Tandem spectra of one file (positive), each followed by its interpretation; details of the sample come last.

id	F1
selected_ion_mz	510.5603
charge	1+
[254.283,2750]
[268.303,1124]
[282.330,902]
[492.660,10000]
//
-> Ion formula C34H72NO+; adduct and structure open. A better scan would help confirm this. It comes off at 67.3 min.

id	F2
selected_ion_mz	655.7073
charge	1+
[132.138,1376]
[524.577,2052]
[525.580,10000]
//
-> Reads as inorganic or metal-containing ion. It comes off at 67.7 min.

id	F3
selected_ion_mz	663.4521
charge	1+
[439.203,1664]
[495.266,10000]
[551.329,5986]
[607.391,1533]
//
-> [M+H]+ of C42H63O4P, probably Tris(2,4-di-tert-butylphenyl)phosphate, CC(C)(C)c1ccc(OP(=O)(Oc2ccc(C(C)(C)C)cc2C(C)(C)C)Oc2ccc(C(C)(C)C)cc2C(C)(C)C)c(C(C)(C)C)c1. Likely class: Organic phosphoric acids and derivatives. It comes off at 67.8 min.
Candidates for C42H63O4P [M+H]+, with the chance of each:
  Tris(2,4-di-tert-butylphenyl)phosphate, CC(C)(C)c1ccc(OP(=O)(Oc2ccc(C(C)(C)C)cc2C(C)(C)C)Oc2ccc(C(C)(C)C)cc2C(C)(C)C)c(C(C)(C)C)c1 (0.79)
  tris(3,5-ditert-butylphenyl) phosphate, CC(C)(C)c1cc(OP(=O)(Oc2cc(C(C)(C)C)cc(C(C)(C)C)c2)Oc2cc(C(C)(C)C)cc(C(C)(C)C)c2)cc(C(C)(C)C)c1 (0.04)
  something else (0.17)
Peak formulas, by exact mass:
  607.391 C38H56O4P+ loss of C4H8
  551.329 C34H48O4P+ loss of C8H16
  495.266 C30H40O4P+ loss of C12H24
  439.203 C26H32O4P+

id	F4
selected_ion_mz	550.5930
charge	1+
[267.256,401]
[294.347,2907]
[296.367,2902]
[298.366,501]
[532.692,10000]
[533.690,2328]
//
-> Reads as inorganic or metal-containing ion. It comes off at 68.0 min.

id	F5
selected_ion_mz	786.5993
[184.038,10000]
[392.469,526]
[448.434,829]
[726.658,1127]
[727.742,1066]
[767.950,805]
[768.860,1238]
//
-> Ion formula probably C44H85NO8P+. Likely class: Glycerophospholipids. It comes off at 67.3 min.
Peak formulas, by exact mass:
  184.038 C4H11NO5P+

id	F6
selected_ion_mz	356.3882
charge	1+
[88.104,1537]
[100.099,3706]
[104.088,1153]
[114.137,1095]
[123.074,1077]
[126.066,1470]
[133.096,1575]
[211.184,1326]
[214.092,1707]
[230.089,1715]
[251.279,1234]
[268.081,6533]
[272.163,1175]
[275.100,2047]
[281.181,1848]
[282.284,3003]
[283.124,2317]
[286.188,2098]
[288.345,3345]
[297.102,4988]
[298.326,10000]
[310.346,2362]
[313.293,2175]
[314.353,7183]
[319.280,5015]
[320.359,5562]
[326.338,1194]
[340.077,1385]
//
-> Ion formula probably C23H50NO+. A better scan would help confirm this. Much of the strong signal is not assigned to this ion. It comes off at 68.0 min.

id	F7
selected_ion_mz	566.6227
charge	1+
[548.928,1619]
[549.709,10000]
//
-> Ion formula probably C38H80NO+. A better scan would help confirm this. Much of the strong signal is not assigned to this ion. It comes off at 67.6 min.

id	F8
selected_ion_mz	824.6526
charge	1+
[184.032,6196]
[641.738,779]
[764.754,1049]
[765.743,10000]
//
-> Ion formula probably C48H91NO7P+. Much of the strong signal is not assigned to this ion. It comes off at 67.0 min.

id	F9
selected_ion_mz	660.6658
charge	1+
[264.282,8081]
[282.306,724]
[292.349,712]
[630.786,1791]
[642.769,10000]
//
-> Ion formula C44H86NO2+; adduct and structure open. A better scan would help confirm this. Much of the strong signal is not assigned to this ion. It comes off at 67.1 min.

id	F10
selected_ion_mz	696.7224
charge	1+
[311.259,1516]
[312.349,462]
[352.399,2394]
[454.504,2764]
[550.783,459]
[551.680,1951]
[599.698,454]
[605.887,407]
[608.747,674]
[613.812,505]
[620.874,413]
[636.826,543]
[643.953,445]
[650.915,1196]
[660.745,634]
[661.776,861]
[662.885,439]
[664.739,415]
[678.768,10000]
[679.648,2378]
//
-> Reads as inorganic or metal-containing ion. It comes off at 68.1 min.

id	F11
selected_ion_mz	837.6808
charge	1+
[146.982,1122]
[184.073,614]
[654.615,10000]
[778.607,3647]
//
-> Probably SM 42:1;O2, C47H95N2O6P, as [M+Na]+. It comes off at 68.1 min.
Peak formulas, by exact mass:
  778.607 C44H86NNaO6P+ loss of C3H9N
  146.982 C2H5NaO4P+

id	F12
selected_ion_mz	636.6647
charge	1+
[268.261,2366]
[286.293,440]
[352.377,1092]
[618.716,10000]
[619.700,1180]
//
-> Ion formula C42H86NO2+; adduct and structure open. A better scan would help confirm this. Much of the strong signal is not assigned to this ion. It comes off at 67.0 min.

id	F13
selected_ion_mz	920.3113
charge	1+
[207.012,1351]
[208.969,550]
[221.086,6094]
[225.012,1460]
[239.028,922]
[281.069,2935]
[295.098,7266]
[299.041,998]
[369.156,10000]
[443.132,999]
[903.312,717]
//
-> Reads as siloxane background ion. A better scan would help confirm this. It comes off at 67.3 min.

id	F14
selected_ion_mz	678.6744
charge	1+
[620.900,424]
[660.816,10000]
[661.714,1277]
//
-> Reads as inorganic or metal-containing ion. It comes off at 67.2 min.

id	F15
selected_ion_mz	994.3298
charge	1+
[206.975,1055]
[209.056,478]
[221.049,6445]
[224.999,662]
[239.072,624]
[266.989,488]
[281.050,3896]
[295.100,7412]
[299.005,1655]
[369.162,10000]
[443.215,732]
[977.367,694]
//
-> Reads as siloxane background ion. A better scan would help confirm this. It comes off at 68.2 min.

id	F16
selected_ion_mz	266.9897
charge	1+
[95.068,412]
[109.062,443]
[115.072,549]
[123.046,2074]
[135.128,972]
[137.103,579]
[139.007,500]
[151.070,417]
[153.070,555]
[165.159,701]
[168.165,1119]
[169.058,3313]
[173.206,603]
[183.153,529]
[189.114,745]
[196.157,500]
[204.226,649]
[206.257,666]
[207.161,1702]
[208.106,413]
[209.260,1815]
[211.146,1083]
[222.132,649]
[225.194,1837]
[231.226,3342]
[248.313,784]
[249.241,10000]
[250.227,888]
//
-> Reads as inorganic or metal-containing ion. A better scan would help confirm this. It comes off at 67.9 min.

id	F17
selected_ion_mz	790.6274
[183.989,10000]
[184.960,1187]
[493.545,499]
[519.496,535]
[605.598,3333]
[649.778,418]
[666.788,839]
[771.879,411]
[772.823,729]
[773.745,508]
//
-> Ion formula probably C44H89NO8P+. A better scan would help confirm this. It comes off at 67.9 min.

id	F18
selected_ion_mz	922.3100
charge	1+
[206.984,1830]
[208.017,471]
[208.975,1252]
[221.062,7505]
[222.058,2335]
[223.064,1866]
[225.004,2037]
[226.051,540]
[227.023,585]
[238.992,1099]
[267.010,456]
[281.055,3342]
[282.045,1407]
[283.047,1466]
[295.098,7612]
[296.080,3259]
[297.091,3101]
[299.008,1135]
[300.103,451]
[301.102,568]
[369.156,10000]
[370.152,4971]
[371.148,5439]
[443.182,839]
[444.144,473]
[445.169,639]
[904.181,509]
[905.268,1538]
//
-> Reads as siloxane background ion. A better scan would help confirm this. It comes off at 67.3 min.

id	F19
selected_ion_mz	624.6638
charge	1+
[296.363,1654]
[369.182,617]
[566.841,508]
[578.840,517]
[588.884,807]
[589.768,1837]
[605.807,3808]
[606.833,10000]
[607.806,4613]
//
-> Reads as inorganic or metal-containing ion. It comes off at 67.0 min.

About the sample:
Source: Homo sapiens
Acquired on: LTQ Orbitrap Velos
Preparation in this study: MPLEx chloroform/methanol extraction of cells; lipid (organic) phase dried and analysed by LC-MS/MS on an LTQ Orbitrap Velos, HSS T3 column, positive mode.
Sample: method: lipidomics LC-MS/MS, positive mode, HSS T3, LTQ Orbitrap Velos; time: 0 h; treatment: icMERS-CoV infection; material: primary lung fibroblasts
Data set: Primary human fibroblasts lipidome response to an icMERS coronavirus
Repository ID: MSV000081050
